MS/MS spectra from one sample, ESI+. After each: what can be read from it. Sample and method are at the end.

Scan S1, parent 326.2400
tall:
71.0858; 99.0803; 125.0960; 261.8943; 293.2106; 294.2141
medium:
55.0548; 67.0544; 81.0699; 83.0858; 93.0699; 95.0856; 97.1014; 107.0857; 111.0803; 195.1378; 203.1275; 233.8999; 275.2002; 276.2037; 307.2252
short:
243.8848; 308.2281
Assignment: Best ion formula, uncertain: C19H33O4+. The selected precursor is its M+1 isotope peak. RT 6.8 min.

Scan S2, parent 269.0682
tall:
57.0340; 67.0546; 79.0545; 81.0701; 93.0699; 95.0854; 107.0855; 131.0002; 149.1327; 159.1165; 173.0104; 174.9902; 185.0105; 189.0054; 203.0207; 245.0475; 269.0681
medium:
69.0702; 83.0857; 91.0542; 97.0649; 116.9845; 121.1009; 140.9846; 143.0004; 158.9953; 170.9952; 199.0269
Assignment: Candidate ion formulas, none certain: C11H14N2O4P+ 0.89. Top candidate: [M+H]+ of C11H13N2O4P. Assuming C11H14N2O4P+: fragments: 189.0054 C5H6N2O4P+, 81.0701 C6H9+. RT 6.4 min.

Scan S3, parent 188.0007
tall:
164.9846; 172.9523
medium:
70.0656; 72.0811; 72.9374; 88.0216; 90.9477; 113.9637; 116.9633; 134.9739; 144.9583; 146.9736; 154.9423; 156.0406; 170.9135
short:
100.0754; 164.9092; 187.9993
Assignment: Likely inorganic or metal-containing ion. RT 0.3 min.

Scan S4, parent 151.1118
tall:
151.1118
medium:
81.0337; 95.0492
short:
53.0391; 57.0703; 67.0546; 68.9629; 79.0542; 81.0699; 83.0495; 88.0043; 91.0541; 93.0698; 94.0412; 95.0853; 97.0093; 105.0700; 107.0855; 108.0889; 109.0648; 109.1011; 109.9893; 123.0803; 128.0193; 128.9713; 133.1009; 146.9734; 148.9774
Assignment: Losses from the precursor: C2H6O to 105.0700, C4H8 to 95.0492. Main product ions: 95.0492 C6H7O+, 81.0699 C6H9+, 81.0337 C5H5O+, 67.0546 C5H7+. Tentatively (5-pentylfuran-2-yl)methanol, CCCCCc1ccc(CO)o1 (C10H16O2, [M+H-H2O]+). RT 5.4 min.
Ranked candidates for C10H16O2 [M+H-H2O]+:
  0.63 (5-pentylfuran-2-yl)methanol, CCCCCc1ccc(CO)o1
  0.37 other

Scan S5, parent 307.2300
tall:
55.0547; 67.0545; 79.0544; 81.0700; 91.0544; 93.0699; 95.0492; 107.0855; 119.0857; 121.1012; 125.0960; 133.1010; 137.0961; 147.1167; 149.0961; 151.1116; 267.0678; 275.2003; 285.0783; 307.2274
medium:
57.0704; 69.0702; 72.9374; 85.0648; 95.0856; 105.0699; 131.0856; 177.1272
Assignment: Fragments with one fitting formula: 107.0855 C8H11+, 95.0492 C6H7O+, 93.0699 C7H9+, 91.0544 C7H7+, 81.0700 C6H9+, 79.0544 C6H7+, 67.0545 C5H7+, 55.0547 C4H7+. RT 6.1 min.

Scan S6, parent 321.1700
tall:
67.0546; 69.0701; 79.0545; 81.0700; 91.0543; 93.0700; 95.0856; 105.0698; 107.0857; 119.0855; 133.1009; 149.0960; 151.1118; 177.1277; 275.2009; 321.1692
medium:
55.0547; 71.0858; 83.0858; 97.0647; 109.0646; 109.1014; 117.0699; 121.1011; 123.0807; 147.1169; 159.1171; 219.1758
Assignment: Losses from the precursor: C6H10O5 to 159.1171. Fragments with one fitting formula: 149.0960 C10H13O+, 119.0855 C9H11+, 107.0857 C8H11+, 105.0698 C8H9+, 95.0856 C7H11+, 93.0700 C7H9+, 81.0700 C6H9+, 67.0546 C5H7+. RT 6.5 min.

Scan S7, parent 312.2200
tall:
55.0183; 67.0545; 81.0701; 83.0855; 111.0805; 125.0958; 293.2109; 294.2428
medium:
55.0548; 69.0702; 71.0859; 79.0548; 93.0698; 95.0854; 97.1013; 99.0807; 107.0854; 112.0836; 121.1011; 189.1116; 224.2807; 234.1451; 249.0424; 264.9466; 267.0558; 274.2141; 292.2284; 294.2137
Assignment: Fragments with one fitting formula: 111.0805 C7H11O+, 99.0807 C6H11O+, 97.1013 C7H13+, 83.0855 C6H11+, 81.0701 C6H9+, 67.0545 C5H7+, 55.0548 C4H7+, 55.0183 C3H3O+. RT 5.7 min.

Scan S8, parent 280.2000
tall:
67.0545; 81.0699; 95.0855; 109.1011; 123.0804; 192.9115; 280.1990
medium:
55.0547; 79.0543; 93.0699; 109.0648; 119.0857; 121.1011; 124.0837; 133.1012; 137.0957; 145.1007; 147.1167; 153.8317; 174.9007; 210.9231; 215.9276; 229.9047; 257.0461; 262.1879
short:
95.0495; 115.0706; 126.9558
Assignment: Fragments with one fitting formula: 147.1167 C11H15+, 123.0804 C8H11O+, 109.1011 C8H13+, 109.0648 C7H9O+, 95.0855 C7H11+, 81.0699 C6H9+, 79.0543 C6H7+, 67.0545 C5H7+. RT 5.3 min.

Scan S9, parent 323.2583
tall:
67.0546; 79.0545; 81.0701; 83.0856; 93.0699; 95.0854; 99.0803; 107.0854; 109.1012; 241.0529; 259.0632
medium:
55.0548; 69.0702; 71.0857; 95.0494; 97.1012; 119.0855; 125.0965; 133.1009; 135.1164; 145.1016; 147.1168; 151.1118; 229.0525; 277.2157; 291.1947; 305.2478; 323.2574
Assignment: Losses from the precursor: H2O to 305.2478, C2H6O to 277.2157. Fragment formulas: 99.0803 C6H11O+, 95.0854 C7H11+, 93.0699 C7H9+, 83.0856 C6H11+. Composition C20H35O3+; not identified further. RT 6.2 min.

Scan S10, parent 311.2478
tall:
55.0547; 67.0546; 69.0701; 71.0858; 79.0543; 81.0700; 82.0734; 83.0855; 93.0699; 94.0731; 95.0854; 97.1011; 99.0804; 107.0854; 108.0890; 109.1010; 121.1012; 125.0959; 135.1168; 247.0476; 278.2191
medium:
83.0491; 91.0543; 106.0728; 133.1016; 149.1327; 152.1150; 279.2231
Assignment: Fragments with one fitting formula: 121.1012 C9H13+, 109.1010 C8H13+, 107.0854 C8H11+, 93.0699 C7H9+, 83.0855 C6H11+, 81.0700 C6H9+, 79.0543 C6H7+, 67.0546 C5H7+. RT 6.7 min.

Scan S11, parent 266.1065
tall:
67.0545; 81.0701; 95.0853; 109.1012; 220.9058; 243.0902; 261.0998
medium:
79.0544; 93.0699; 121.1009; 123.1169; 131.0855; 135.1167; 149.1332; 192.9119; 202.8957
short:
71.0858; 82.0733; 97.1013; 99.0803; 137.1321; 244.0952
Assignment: Fragments with one fitting formula: 135.1167 C10H15+, 123.1169 C9H15+, 121.1009 C9H13+, 109.1012 C8H13+, 95.0853 C7H11+, 93.0699 C7H9+, 81.0701 C6H9+, 67.0545 C5H7+. RT 6.7 min.

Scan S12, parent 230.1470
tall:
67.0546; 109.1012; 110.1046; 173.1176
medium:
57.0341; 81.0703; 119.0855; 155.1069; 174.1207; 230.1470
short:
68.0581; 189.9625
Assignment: Likely formula C12H20O4 ([M+H]+, ion C12H21O4+). The selected precursor is its M+1 isotope peak. RT 3.3 min.

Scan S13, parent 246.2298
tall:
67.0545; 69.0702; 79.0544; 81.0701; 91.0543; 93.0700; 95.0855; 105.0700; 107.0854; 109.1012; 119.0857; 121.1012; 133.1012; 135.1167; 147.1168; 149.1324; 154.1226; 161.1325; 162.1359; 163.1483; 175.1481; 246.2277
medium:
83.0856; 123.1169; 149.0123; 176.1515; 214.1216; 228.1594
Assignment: Composition C18H29+; not identified further. The selected precursor is its M+1 isotope peak. RT 6.3 min.

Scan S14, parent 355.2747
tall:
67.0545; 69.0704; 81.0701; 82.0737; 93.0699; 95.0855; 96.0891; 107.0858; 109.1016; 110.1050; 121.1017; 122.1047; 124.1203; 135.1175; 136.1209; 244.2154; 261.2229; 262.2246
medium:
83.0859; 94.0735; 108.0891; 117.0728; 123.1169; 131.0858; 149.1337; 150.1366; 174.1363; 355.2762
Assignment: Fragments with one fitting formula: 121.1017 C9H13+, 109.1016 C8H13+, 107.0858 C8H11+, 95.0855 C7H11+, 93.0699 C7H9+, 81.0701 C6H9+, 69.0704 C5H9+, 67.0545 C5H7+. RT 6.9 min.

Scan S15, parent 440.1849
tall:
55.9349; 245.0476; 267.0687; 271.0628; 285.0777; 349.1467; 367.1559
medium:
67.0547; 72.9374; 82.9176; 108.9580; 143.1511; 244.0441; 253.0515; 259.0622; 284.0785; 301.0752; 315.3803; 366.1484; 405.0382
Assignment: Candidate ion formulas, none certain: C28H26NO4+ 0.55; C20H30N3O6S+ 0.11. Assuming C28H26NO4+: peaks explained: 366.1484 C25H20NO2+, 67.0547 C5H7+. RT 6.0 min.

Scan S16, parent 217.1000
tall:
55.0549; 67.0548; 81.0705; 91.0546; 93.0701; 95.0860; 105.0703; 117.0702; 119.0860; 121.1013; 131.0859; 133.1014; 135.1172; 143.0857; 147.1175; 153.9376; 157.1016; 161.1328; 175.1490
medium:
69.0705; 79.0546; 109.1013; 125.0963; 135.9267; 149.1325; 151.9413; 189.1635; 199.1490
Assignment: Fragments with one fitting formula: 143.0857 C11H11+, 135.1172 C10H15+, 121.1013 C9H13+, 117.0702 C9H9+, 95.0860 C7H11+, 93.0701 C7H9+, 91.0546 C7H7+, 67.0548 C5H7+. RT 5.7 min.

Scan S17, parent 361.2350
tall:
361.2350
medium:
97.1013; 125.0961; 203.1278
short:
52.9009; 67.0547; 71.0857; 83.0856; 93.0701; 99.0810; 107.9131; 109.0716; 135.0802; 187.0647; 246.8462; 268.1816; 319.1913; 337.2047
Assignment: Peaks explained: 125.0961 C8H13O+, 97.1013 C7H13+. Best ion formula, uncertain: C20H34NaO4+. RT 6.7 min.

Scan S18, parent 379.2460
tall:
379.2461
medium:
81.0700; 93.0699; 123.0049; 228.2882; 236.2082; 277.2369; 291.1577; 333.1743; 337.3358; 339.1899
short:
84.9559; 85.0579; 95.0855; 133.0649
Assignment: Fragments with one fitting formula: 95.0855 C7H11+, 93.0699 C7H9+, 81.0700 C6H9+. RT 6.5 min.

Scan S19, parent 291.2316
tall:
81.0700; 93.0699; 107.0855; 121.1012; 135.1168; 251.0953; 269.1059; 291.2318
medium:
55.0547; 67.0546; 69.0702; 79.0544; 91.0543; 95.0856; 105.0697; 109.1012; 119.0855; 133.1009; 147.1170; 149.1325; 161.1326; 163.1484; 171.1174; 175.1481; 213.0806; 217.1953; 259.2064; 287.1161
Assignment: Losses from the precursor: CH4O to 259.2064. Peaks explained: 135.1168 C10H15+, 121.1012 C9H13+, 107.0855 C8H11+, 95.0856 C7H11+, 93.0699 C7H9+, 81.0700 C6H9+. Composition C19H31O2+; not identified further. RT 6.4 min.

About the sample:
Source: Mus musculus
Acquired on: Q Exactive
Sex: female
Method: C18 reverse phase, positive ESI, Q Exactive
Extract: methanol-water (1:1)
Title: ABX 3D Mouse Plates 17-21
Tags: Antibiotics, mouse models
